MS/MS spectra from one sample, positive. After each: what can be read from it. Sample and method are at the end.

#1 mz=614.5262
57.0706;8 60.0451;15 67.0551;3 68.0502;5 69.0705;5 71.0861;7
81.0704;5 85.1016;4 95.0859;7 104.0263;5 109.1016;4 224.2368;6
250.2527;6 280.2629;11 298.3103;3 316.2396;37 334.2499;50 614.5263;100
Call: Ion formula probably C38H73KNO2+. Another ion of the same compound would help confirm this. Retention time: 16.4 min.

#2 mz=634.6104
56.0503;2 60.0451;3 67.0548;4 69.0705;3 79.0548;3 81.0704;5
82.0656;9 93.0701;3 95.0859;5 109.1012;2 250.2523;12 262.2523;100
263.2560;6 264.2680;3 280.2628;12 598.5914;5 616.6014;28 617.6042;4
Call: The ion is C41H80NO3+. Retention time: 16.4 min.

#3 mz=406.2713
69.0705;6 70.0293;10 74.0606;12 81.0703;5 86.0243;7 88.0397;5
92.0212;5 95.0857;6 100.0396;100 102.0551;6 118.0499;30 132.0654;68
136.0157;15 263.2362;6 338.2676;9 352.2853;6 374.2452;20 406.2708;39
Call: Tentative formulas, best first: C20H41NO5P+, score 0.26. Small ions: 132.0654 C5H10NO3+, 118.0499 C4H8NO3+, 102.0551 C4H8NO2+, 100.0396 C4H6NO2+, 95.0857 C7H11+, 86.0243 C3H4NO2+, 81.0703 C6H9+, 74.0606 C3H8NO+, 70.0293 C3H4NO+, 69.0705 C5H9+. Retention time: 16.4 min.

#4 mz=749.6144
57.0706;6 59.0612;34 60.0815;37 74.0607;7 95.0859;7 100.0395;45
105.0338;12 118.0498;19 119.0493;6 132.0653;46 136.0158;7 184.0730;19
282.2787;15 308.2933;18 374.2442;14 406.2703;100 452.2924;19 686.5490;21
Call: Ion formula probably C41H86N2O7P+. Another ion of the same compound would help confirm this. Retention time: 16.4 min.
Peak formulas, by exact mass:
  686.5490 C39H77NO6P+ loss of C2H9NO
  184.0730 C5H15NO4P+
  136.0158 C3H7NO3P+
  132.0653 C5H10NO3+
  119.0493 C8H7O+
  118.0498 C4H8NO3+
  105.0338 C7H5O+
  100.0395 C4H6NO2+
  95.0859 C7H11+
  74.0607 C3H8NO+
  60.0815 C3H10N+
  59.0612 C2H7N2+
  57.0706 C4H9+

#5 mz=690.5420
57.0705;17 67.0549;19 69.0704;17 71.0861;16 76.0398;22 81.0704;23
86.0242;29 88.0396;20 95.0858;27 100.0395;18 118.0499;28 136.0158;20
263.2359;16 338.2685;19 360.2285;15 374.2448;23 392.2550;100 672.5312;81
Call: Small ions: 118.0499 C4H8NO3+, 100.0395 C4H6NO2+, 95.0858 C7H11+, 88.0396 C3H6NO2+, 86.0242 C3H4NO2+, 81.0704 C6H9+, 76.0398 C2H6NO2+, 71.0861 C5H11+, 69.0704 C5H9+. Retention time: 16.4 min.

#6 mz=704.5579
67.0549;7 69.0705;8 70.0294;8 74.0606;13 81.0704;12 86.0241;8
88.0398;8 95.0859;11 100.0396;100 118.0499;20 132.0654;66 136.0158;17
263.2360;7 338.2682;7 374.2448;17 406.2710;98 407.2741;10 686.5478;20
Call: Tentative formulas, best first: C41H74N3O6+, score 0.17. Small ions: 132.0654 C5H10NO3+, 118.0499 C4H8NO3+, 100.0396 C4H6NO2+, 95.0859 C7H11+, 88.0398 C3H6NO2+, 86.0241 C3H4NO2+, 81.0704 C6H9+, 74.0606 C3H8NO+, 70.0294 C3H4NO+, 69.0705 C5H9+. Retention time: 16.5 min.

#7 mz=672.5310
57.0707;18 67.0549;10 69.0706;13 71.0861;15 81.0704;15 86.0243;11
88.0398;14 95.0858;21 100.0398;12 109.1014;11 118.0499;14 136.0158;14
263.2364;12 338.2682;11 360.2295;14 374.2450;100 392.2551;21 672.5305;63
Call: Small ions: 118.0499 C4H8NO3+, 109.1014 C8H13+, 100.0398 C4H6NO2+, 95.0858 C7H11+, 88.0398 C3H6NO2+, 86.0243 C3H4NO2+, 81.0704 C6H9+, 71.0861 C5H11+. Retention time: 16.5 min.

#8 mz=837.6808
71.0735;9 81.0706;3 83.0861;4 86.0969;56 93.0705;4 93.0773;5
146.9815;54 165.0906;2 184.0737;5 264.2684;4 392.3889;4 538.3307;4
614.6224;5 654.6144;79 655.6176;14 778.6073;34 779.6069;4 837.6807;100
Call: The ion is C47H95N2NaO6P+. Retention time: 16.5 min.

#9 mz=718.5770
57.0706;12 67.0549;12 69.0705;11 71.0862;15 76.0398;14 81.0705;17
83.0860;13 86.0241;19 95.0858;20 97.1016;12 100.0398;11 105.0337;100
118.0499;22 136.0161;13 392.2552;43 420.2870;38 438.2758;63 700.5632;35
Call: Small ions: 118.0499 C4H8NO3+, 100.0398 C4H6NO2+, 97.1016 C7H13+, 95.0858 C7H11+, 86.0241 C3H4NO2+, 83.0860 C6H11+, 81.0705 C6H9+, 76.0398 C2H6NO2+, 71.0862 C5H11+, 69.0705 C5H9+. Retention time: 16.5 min.

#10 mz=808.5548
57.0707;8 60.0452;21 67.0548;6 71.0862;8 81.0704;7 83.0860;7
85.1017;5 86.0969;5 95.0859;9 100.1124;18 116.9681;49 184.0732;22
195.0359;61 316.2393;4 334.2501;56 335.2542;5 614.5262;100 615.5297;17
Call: Small ions: 100.1124 C6H14N+, 95.0859 C7H11+, 86.0969 C5H12N+, 83.0860 C6H11+, 81.0704 C6H9+, 71.0862 C5H11+, 67.0548 C5H7+. Retention time: 16.6 min.

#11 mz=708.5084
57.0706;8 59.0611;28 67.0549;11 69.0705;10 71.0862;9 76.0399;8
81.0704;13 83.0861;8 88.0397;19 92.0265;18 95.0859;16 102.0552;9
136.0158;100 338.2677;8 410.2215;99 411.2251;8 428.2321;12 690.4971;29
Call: Small ions: 102.0552 C4H8NO2+, 95.0859 C7H11+, 88.0397 C3H6NO2+, 83.0861 C6H11+, 81.0704 C6H9+, 76.0399 C2H6NO2+, 71.0862 C5H11+, 69.0705 C5H9+, 67.0549 C5H7+. Retention time: 16.6 min.

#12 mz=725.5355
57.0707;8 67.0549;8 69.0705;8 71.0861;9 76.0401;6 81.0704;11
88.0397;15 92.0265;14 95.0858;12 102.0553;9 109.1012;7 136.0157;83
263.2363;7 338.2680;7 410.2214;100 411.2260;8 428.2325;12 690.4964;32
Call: Small ions: 109.1012 C8H13+, 102.0553 C4H8NO2+, 95.0858 C7H11+, 88.0397 C3H6NO2+, 81.0704 C6H9+, 71.0861 C5H11+, 69.0705 C5H9+. Retention time: 16.6 min.

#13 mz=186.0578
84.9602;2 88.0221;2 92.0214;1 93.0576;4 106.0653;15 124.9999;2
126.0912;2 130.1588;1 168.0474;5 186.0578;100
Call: Ion formula probably C8H12NO2S+. Retention time: 16.6 min.
Peak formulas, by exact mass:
  186.0578 C8H12NO2S+ (precursor)
  168.0474 C8H10NOS+ loss of H2O
  126.0912 C7H12NO+ loss of COS
  106.0653 C7H8N+ loss of CH4O2S
  93.0576 C6H7N+•
  88.0221 C3H6NS+ loss of C5H6O2

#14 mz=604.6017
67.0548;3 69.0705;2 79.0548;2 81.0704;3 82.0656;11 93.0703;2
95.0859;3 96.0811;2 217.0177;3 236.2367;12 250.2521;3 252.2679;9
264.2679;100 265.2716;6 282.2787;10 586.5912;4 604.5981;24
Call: The ion is C40H78NO2+. Retention time: 16.6 min.

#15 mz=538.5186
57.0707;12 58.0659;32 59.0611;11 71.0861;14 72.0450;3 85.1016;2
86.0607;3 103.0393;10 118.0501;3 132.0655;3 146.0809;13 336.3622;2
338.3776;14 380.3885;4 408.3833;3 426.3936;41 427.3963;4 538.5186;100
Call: Small ions: 132.0655 C5H10NO3+, 118.0501 C4H8NO3+, 103.0393 C4H7O3+, 86.0607 C4H8NO+, 72.0450 C3H6NO+, 71.0861 C5H11+. Retention time: 16.6 min.

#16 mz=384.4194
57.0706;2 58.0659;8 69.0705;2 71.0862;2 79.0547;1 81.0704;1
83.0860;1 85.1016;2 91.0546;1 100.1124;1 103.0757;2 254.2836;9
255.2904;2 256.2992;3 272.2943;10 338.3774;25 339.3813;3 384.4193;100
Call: The ion is C25H54NO+. Retention time: 16.7 min.

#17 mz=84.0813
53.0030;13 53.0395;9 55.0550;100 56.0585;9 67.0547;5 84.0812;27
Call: Ion formula probably C5H10N+. Retention time: 16.7 min.
Peak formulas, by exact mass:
  84.0812 C5H10N+ (precursor)
  67.0547 C5H7+ loss of NH3
  55.0550 C4H7+ loss of CH3N
  53.0395 C4H5+ loss of CH5N

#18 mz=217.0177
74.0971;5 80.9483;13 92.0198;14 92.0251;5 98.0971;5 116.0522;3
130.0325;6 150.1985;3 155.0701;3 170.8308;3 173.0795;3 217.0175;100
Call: Reads as inorganic or metal-containing ion. A better scan would help confirm this. Retention time: 16.7 min.

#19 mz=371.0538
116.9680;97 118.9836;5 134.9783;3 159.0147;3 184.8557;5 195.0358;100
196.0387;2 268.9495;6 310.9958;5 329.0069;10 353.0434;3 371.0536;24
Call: Reads as metal adduct ion. Retention time: 16.7 min.

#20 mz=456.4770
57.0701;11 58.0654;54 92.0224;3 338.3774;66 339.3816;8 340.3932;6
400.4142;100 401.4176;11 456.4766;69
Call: Likely formula C29H62NO2 ([M]+, ion C29H62NO2+). Retention time: 16.7 min.

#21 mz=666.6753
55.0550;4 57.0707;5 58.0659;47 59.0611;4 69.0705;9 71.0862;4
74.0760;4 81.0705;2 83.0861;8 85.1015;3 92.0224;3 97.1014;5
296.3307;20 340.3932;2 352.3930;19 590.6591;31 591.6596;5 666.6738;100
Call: Small ions: 97.1014 C7H13+, 85.1015 C6H13+, 83.0861 C6H11+, 81.0705 C6H9+, 71.0862 C5H11+. Retention time: 16.7 min.

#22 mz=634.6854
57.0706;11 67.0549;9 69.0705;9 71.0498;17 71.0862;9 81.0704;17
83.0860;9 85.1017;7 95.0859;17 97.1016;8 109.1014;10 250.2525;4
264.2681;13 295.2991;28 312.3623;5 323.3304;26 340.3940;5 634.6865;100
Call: Small ions: 109.1014 C8H13+, 97.1016 C7H13+, 95.0859 C7H11+, 85.1017 C6H13+, 83.0860 C6H11+, 81.0704 C6H9+, 71.0862 C5H11+, 71.0498 C4H7O+, 67.0549 C5H7+. Retention time: 16.7 min.

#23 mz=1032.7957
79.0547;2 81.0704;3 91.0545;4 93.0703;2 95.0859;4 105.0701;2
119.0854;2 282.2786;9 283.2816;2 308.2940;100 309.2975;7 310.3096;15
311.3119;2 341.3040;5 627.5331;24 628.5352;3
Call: Ion formula probably C61H111NO9P+. Retention time: 16.7 min.

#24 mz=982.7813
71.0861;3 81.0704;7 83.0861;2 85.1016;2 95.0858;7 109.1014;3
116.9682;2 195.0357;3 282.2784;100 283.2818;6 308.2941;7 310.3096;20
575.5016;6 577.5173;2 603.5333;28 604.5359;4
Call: Ion formula probably C57H109NO9P+. Retention time: 16.7 min.

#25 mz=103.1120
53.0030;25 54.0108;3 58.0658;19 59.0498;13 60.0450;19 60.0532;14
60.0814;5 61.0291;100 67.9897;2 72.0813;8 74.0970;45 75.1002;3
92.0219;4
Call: Small ions: 74.0970 C4H12N+, 72.0813 C4H10N+. Retention time: 16.7 min.

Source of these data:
Species: Homo sapiens
Instrument: Q-Exactive MS
Study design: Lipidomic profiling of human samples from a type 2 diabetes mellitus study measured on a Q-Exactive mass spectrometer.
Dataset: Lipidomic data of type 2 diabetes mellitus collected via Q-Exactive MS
Tags: metabolomics
